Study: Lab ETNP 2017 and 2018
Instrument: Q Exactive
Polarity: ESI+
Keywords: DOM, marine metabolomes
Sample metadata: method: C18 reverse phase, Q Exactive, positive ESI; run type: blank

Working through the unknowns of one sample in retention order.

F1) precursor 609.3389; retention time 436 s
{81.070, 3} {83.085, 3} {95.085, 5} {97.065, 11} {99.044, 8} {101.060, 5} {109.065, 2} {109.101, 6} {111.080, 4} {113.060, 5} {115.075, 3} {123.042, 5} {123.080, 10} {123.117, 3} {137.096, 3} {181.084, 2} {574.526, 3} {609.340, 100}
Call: [M+Na]+ of C34H50O8, probably Cc1cc(CCC(=O)OCCOCCOCCOC(=O)CCc2cc(C)c(O)c(C(C)(C)C)c2)cc(C(C)(C)C)c1O. Likely class: Benzene and substituted derivatives. This ion alone may not settle the call. Confidence 0.79.
Peak assignments: 81.070 = C6H9+ | 83.085 = C6H11+ | 95.085 = C7H11+ | 97.065 = C6H9O+ | 99.044 = C5H7O2+ | 101.060 = C5H9O2+ | 109.065 = C7H9O+ | 109.101 = C8H13+ | 111.080 = C7H11O+ | 113.060 = C6H9O2+ | 115.075 = C6H11O2+ | 123.042 = C5H8NaO2+ | 181.084 = C8H14NaO3+ | 609.340 = C34H50NaO8+ (precursor)

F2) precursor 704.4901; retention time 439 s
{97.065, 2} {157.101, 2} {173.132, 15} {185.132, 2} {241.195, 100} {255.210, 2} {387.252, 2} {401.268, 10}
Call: By mass alone: 173.132 C13H17+. Ranked ion formulas (unconfirmed): C44H66NO6+, score 0.23.

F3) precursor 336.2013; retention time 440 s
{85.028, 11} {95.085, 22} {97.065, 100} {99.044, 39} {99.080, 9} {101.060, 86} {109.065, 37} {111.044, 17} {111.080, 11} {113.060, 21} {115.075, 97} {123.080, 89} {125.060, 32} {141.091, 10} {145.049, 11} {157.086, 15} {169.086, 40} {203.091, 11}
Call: Ion C15H30NO7+, likely [M+NH4]+ of C15H26O7; structure open. Confidence 0.88.
Peak assignments: 85.028 = C4H5O2+ | 95.085 = C7H11+ | 97.065 = C6H9O+ | 99.044 = C5H7O2+ | 99.080 = C6H11O+ | 101.060 = C5H9O2+ | 109.065 = C7H9O+ | 111.044 = C6H7O2+ | 111.080 = C7H11O+ | 113.060 = C6H9O2+ | 115.075 = C6H11O2+ | 145.049 = C6H9O4+ | 157.086 = C8H13O3+ | 203.091 = C9H15O5+
